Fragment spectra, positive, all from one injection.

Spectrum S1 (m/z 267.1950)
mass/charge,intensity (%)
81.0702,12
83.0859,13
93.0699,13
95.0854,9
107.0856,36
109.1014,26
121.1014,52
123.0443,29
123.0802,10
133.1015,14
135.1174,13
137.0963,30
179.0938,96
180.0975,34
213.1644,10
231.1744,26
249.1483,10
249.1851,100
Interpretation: Likely formula C16H26O3 ([M+H]+, ion C16H27O3+). Retention time: 266 s.
Candidates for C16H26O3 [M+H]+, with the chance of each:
  5-Butyl-2-furanoctanoic acid, CCCCc1ccc(CCCCCCCC(=O)O)o1 0.30
  3,4-Dimethyl-5-propyl-2-furanheptanoic acid, CCCc1oc(CCCCCCC(=O)O)c(C)c1C 0.08
  not listed 0.62
Peak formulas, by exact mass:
  249.1851 = C16H25O2+ loss of H2O
  231.1744 = C16H23O+ loss of 2 H2O
  213.1644 = C16H21+ loss of 3 H2O
  137.0963 = C9H13O+ loss of C7H14O2
  135.1174 = C10H15+ loss of C6H12O3
  133.1015 = C10H13+ loss of C6H14O3
  123.0802 = C8H11O+ loss of C8H16O2
  123.0443 = C7H7O2+ loss of C9H20O
  121.1014 = C9H13+ loss of C7H14O3
  109.1014 = C8H13+ loss of C8H14O3
  107.0856 = C8H11+ loss of C8H16O3
  95.0854 = C7H11+ loss of C9H16O3
  93.0699 = C7H9+ loss of C9H18O3
  83.0859 = C6H11+ loss of C10H16O3
  81.0702 = C6H9+ loss of C10H18O3

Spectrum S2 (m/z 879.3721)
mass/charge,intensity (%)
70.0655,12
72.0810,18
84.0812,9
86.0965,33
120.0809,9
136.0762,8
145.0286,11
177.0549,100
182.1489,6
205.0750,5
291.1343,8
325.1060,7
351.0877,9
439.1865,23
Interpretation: Fragments with one fitting formula: 136.0762 C8H10NO+, 120.0809 C8H10N+, 86.0965 C5H12N+, 84.0812 C5H10N+, 72.0810 C4H10N+, 70.0655 C4H8N+. Often a marker: 86.0965 (leucine or isoleucine immonium); isomers are possible. Retention time: 267 s.

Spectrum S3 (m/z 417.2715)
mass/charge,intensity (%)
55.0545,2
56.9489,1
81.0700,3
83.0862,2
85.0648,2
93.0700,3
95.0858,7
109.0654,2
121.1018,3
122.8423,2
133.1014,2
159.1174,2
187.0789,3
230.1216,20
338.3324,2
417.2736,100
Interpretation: Composition C22H38N2NaO4+; not identified further. Another ion of the same compound would help confirm this. Retention time: 268 s.

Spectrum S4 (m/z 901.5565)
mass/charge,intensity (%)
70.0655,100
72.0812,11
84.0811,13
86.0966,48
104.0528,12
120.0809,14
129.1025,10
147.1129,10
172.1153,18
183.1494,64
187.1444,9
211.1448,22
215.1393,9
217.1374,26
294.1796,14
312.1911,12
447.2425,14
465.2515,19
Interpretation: Fragments with one fitting formula: 147.1129 C6H15N2O2+, 129.1025 C6H13N2O+, 120.0809 C8H10N+, 86.0966 C5H12N+, 84.0811 C5H10N+, 72.0812 C4H10N+, 70.0655 C4H8N+. Often a marker: 86.0966 (leucine or isoleucine immonium), 70.0655 (proline immonium); isomers are possible. Retention time: 268 s.

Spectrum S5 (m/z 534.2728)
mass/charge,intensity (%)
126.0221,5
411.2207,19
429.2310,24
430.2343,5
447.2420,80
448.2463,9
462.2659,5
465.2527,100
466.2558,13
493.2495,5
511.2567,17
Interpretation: Candidate ion formulas, none certain: C25H44NO9S+ 0.46. Retention time: 270 s.

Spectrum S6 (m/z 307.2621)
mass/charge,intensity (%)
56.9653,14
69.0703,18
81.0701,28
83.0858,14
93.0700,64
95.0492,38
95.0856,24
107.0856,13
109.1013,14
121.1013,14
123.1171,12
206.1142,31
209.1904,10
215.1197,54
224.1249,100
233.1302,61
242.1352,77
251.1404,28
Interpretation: Ion formula probably C20H35O2+. Much of the strong signal is not assigned to this ion. Retention time: 270 s.

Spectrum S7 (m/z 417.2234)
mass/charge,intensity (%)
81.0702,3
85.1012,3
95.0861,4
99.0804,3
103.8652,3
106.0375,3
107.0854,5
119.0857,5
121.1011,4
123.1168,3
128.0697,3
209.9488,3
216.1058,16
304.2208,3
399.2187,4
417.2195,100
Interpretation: Fragments with one fitting formula: 123.1168 C9H15+, 121.1011 C9H13+, 119.0857 C9H11+, 107.0854 C8H11+, 95.0861 C7H11+, 85.1012 C6H13+, 81.0702 C6H9+. Retention time: 273 s.

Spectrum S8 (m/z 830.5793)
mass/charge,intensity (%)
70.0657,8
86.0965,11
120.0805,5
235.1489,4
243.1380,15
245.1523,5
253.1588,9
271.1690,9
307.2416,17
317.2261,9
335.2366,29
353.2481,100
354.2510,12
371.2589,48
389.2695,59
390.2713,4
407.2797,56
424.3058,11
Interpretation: [2M+NH4]+ of C24H38O5; probably 7-Ketodeoxycholic acid, CC(CCC(=O)O)C1CCC2C3C(=O)CC4CC(O)CCC4(C)C3CC(O)C12C or a near isomer. Another ion of the same compound would help confirm this. Retention time: 276 s.
Peak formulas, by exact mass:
  424.3058 = C24H42NO5+
  407.2797 = C24H39O5+
  389.2695 = C24H37O4+
  371.2589 = C24H35O3+
  353.2481 = C24H33O2+
  335.2366 = C24H31O+
  317.2261 = C24H29+
  307.2416 = C23H31+
  271.1690 = C18H23O2+
  253.1588 = C18H21O+
  243.1380 = C16H19O2+
  235.1489 = C18H19+
  120.0805 = C8H10N+
  86.0965 = C5H12N+
  70.0657 = C4H8N+

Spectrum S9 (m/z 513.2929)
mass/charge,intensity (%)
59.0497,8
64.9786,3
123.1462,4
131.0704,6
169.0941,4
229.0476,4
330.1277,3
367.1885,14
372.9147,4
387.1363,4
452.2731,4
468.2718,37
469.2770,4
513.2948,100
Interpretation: Ion formula probably C27H42N2NaO6+. Another ion of the same compound would help confirm this. Retention time: 277 s.
Peak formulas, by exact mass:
  513.2948 = C27H42N2NaO6+ (precursor)
  468.2718 = C26H39NNaO5+ loss of CH3NO
  229.0476 = C11H10NaO4+
  169.0941 = C6H14N2NaO2+
  131.0704 = C6H11O3+
  59.0497 = C3H7O+

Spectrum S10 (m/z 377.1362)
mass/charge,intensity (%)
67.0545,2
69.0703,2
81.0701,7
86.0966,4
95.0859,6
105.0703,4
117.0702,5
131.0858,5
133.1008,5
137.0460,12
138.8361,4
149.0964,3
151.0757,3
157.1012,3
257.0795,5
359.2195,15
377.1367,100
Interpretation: Fragments with one fitting formula: 157.1012 C12H13+, 149.0964 C10H13O+, 137.0460 C5H5N4O+, 133.1008 C10H13+, 131.0858 C10H11+, 117.0702 C9H9+, 105.0703 C8H9+, 95.0859 C7H11+, 86.0966 C5H12N+, 81.0701 C6H9+, 69.0703 C5H9+, 67.0545 C5H7+. Often a marker: 86.0966 (leucine or isoleucine immonium); isomers are possible. Retention time: 281 s.

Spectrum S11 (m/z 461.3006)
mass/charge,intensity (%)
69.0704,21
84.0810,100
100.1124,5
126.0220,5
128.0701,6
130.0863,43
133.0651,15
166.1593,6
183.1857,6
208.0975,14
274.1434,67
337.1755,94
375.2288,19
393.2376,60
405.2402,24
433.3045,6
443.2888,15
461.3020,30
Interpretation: Likely formula C26H40N2O5 ([M+H]+, ion C26H41N2O5+). Retention time: 281 s.
Peak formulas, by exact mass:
  461.3020 = C26H41N2O5+ (precursor)
  443.2888 = C26H39N2O4+ loss of H2O
  433.3045 = C25H41N2O4+ loss of CO
  405.2402 = C22H33N2O5+ loss of C4H8
  393.2376 = C21H33N2O5+ loss of C5H8
  375.2288 = C21H31N2O4+ loss of C5H10O
  337.1755 = C17H25N2O5+ loss of C9H16
  274.1434 = C16H20NO3+ loss of C10H21NO2
  208.0975 = C11H14NO3+
  183.1857 = C11H23N2+
  166.1593 = C11H20N+
  133.0651 = C9H9O+
  130.0863 = C6H12NO2+
  128.0701 = C6H10NO2+
  100.1124 = C6H14N+
  84.0810 = C5H10N+
  69.0704 = C5H9+

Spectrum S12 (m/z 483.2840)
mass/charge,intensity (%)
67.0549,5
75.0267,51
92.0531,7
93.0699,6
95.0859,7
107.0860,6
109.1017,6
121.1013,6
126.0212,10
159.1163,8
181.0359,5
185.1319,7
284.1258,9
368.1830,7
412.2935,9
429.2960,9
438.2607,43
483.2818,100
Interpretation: Likely formula C26H40N2O5 ([M+Na]+, ion C26H40N2NaO5+). Another ion of the same compound would help confirm this. Retention time: 281 s.
Peak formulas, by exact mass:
  483.2818 = C26H40N2NaO5+ (precursor)
  438.2607 = C25H37NNaO4+ loss of CH3NO
  368.1830 = C20H27NNaO4+ loss of C6H13NO
  284.1258 = C15H19NNaO3+ loss of C11H21NO2
  185.1319 = C14H17+
  159.1163 = C12H15+
  121.1013 = C9H13+
  109.1017 = C8H13+
  107.0860 = C8H11+
  95.0859 = C7H11+
  93.0699 = C7H9+
  67.0549 = C5H7+

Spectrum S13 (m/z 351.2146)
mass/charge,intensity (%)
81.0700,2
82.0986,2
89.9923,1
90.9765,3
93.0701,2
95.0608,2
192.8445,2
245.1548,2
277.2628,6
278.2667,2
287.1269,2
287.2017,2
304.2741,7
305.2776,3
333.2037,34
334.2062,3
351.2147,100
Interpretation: Ion formula probably C18H32NaO5+. Retention time: 282 s.
Peak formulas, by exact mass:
  351.2147 = C18H32NaO5+ (precursor)
  333.2037 = C18H30NaO4+ loss of H2O
  245.1548 = C16H21O2+ loss of C2H11NaO3
  93.0701 = C7H9+
  81.0700 = C6H9+

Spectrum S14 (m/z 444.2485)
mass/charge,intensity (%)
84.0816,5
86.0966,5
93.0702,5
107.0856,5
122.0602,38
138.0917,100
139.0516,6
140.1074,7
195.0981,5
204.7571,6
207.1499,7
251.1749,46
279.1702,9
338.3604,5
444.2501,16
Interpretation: Candidate ion formulas, none certain: C24H34N3O5+ 0.54. The first would be C24H33N3O5 as [M+H]+. If C24H34N3O5+: assigned ions: 279.1702 C15H23N2O3+, 251.1749 C14H23N2O2+, 207.1499 C12H19N2O+, 195.0981 C6H15N2O5+, 140.1074 C8H14NO+, 138.0917 C8H12NO+, 122.0602 C7H8NO+, 107.0856 C8H11+, 93.0702 C7H9+, 86.0966 C5H12N+, 84.0816 C5H10N+. Retention time: 282 s.

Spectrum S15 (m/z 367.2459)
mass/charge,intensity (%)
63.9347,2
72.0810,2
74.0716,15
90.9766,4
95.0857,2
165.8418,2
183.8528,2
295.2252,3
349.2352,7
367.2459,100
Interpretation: Candidate ion formulas, none certain: C17H31N6O3+ 0.42. Mass differences fit H2O to 349.2352. Fragments with one fitting formula: 95.0857 C7H11+, 74.0716 C2H8N3+, 72.0810 C4H10N+. Retention time: 283 s.

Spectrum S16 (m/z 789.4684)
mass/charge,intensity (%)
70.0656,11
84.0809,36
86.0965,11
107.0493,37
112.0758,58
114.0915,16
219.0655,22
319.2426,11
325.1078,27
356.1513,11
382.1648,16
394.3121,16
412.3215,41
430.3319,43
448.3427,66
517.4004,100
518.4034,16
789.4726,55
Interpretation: Fragments with one fitting formula: 114.0915 C6H12NO+, 112.0758 C6H10NO+, 107.0493 C7H7O+, 86.0965 C5H12N+, 84.0809 C5H10N+, 70.0656 C4H8N+. Often a marker: 84.0809 (lysine or pipecolate immonium); isomers are possible. Retention time: 284 s.

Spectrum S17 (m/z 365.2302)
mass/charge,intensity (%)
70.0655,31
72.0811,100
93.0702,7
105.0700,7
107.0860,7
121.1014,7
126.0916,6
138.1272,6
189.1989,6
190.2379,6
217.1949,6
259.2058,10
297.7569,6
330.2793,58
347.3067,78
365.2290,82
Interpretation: Fragments with one fitting formula: 138.1272 C9H16N+, 126.0916 C7H12NO+, 121.1014 C9H13+, 107.0860 C8H11+, 105.0700 C8H9+, 93.0702 C7H9+, 72.0811 C4H10N+, 70.0655 C4H8N+. Often a marker: 70.0655 (proline immonium); isomers are possible. Retention time: 285 s.

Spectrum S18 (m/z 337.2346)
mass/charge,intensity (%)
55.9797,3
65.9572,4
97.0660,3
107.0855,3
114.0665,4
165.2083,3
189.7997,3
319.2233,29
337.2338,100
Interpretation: Likely formula C18H34O4 ([M+Na]+, ion C18H34NaO4+). A better scan would help confirm this. Retention time: 288 s.
Peak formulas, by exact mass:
  337.2338 = C18H34NaO4+ (precursor)
  319.2233 = C18H32NaO3+ loss of H2O
  107.0855 = C8H11+

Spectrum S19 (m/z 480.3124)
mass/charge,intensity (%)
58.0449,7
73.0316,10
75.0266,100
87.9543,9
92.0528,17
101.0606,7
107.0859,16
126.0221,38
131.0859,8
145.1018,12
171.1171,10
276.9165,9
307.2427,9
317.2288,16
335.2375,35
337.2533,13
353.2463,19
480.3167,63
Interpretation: Likely formula C27H45NO4S ([M+H]+, ion C27H46NO4S+). Retention time: 289 s.
Candidates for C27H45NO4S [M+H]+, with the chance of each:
  CSCCNC(=O)CCC(C)C1CCC2C3C(O)CC4CC(O)CCC4(C)C3CC(=O)C12C (in silico) 0.22
  not listed 0.78
Peak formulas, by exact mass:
  480.3167 = C27H46NO4S+ (precursor)
  353.2463 = C24H33O2+ loss of C3H13NO2S
  337.2533 = C24H33O+ loss of C3H13NO3S
  335.2375 = C24H31O+ loss of C3H15NO3S
  317.2288 = C21H33S+ loss of C6H13NO4
  171.1171 = C13H15+
  145.1018 = C11H13+
  131.0859 = C10H11+
  126.0221 = C2H8NO3S+
  107.0859 = C8H11+
  101.0606 = C5H9O2+
  92.0528 = C3H10NS+
  75.0266 = C3H7S+

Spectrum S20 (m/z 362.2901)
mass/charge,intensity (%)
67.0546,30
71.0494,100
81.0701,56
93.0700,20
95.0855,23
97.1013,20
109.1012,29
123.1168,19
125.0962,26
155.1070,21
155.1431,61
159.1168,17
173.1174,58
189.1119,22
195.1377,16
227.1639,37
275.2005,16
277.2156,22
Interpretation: Tentatively the lipid FA 19:1;O3 (C19H36O5, [M+NH4]+). Retention time: 295 s.
Peak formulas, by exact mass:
  277.2156 = C18H29O2+ loss of CH11NO3
  195.1377 = C12H19O2+ loss of C7H21NO3
  189.1119 = C9H17O4+ loss of C10H23NO
  173.1174 = C9H17O3+ loss of C10H23NO2
  159.1168 = C12H15+
  155.1431 = C10H19O+
  155.1070 = C9H15O2+
  125.0962 = C8H13O+
  123.1168 = C9H15+
  109.1012 = C8H13+
  97.1013 = C7H13+
  95.0855 = C7H11+
  93.0700 = C7H9+
  81.0701 = C6H9+
  71.0494 = C4H7O+
  67.0546 = C5H7+

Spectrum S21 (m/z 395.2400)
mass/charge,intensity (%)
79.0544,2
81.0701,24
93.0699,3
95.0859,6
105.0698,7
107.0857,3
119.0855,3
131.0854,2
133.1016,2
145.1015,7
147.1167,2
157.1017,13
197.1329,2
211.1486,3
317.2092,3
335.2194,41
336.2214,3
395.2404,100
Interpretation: Likely formula C20H36O6 ([M+Na]+, ion C20H36NaO6+). Retention time: 296 s.
Peak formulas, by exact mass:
  395.2404 = C20H36NaO6+ (precursor)
  335.2194 = C18H32NaO4+ loss of C2H4O2
  317.2092 = C18H30NaO3+ loss of C2H6O3
  211.1486 = C16H19+ loss of C4H17NaO6
  197.1329 = C15H17+ loss of C5H19NaO6
  157.1017 = C12H13+
  147.1167 = C11H15+
  145.1015 = C11H13+
  133.1016 = C10H13+
  131.0854 = C10H11+
  119.0855 = C9H11+
  107.0857 = C8H11+
  105.0698 = C8H9+
  95.0859 = C7H11+
  93.0699 = C7H9+
  81.0701 = C6H9+
  79.0544 = C6H7+

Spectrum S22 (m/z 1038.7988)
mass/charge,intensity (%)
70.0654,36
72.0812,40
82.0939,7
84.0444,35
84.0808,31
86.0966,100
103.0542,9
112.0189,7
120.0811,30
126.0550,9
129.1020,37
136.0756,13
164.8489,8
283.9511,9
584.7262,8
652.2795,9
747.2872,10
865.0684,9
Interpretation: Fragments with one fitting formula: 120.0811 C8H10N+, 103.0542 C8H7+, 86.0966 C5H12N+, 84.0808 C5H10N+, 84.0444 C4H6NO+, 72.0812 C4H10N+, 70.0654 C4H8N+. Often a marker: 120.0811 (phenylalanine immonium), 86.0966 (leucine or isoleucine immonium), 84.0808 (lysine or pipecolate immonium); isomers are possible. Retention time: 298 s.

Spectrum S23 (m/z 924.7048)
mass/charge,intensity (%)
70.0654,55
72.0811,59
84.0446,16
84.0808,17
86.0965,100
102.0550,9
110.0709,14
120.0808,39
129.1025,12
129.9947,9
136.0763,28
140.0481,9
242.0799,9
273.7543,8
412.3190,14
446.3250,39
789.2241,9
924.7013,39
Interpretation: Fragments with one fitting formula: 136.0763 C8H10NO+, 129.1025 C6H13N2O+, 120.0808 C8H10N+, 110.0709 C5H8N3+, 102.0550 C4H8NO2+, 86.0965 C5H12N+, 84.0808 C5H10N+, 84.0446 C4H6NO+, 72.0811 C4H10N+, 70.0654 C4H8N+. Often a marker: 136.0763 (tyrosine immonium), 120.0808 (phenylalanine immonium), 86.0965 (leucine or isoleucine immonium); isomers are possible. Retention time: 299 s.

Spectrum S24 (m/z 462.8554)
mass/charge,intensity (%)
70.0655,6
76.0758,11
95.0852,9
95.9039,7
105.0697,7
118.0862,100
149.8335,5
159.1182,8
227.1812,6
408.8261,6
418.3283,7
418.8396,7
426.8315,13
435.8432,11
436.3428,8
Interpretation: Fragments with one fitting formula: 118.0862 C5H12NO2+, 105.0697 C8H9+, 95.0852 C7H11+, 76.0758 C3H10NO+, 70.0655 C4H8N+. Retention time: 301 s.

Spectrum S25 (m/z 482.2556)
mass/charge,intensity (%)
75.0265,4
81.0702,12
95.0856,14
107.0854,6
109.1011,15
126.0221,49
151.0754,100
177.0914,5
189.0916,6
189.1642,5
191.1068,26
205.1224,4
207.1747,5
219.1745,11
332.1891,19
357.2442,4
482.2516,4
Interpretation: Likely formula C25H39NO6S ([M+H]+, ion C25H40NO6S+). Retention time: 304 s.
Candidates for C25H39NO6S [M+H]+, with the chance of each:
  CC(=CCCC1(C)CCc2cc(O)c(C)c(C)c2O1)CCCC(C)C(=O)NCCS(=O)(=O)O (in silico) 0.15
  not listed 0.85
Peak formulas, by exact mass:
  357.2442 = C23H33O3+ loss of C2H7NO3S
  332.1891 = C16H30NO4S+ loss of C9H10O2
  219.1745 = C15H23O+
  207.1747 = C14H23O+
  205.1224 = C13H17O2+
  191.1068 = C12H15O2+
  189.1642 = C14H21+
  189.0916 = C12H13O2+
  177.0914 = C11H13O2+
  151.0754 = C9H11O2+
  126.0221 = C2H8NO3S+
  109.1011 = C8H13+
  107.0854 = C8H11+
  95.0856 = C7H11+
  81.0702 = C6H9+
  75.0265 = C3H7S+
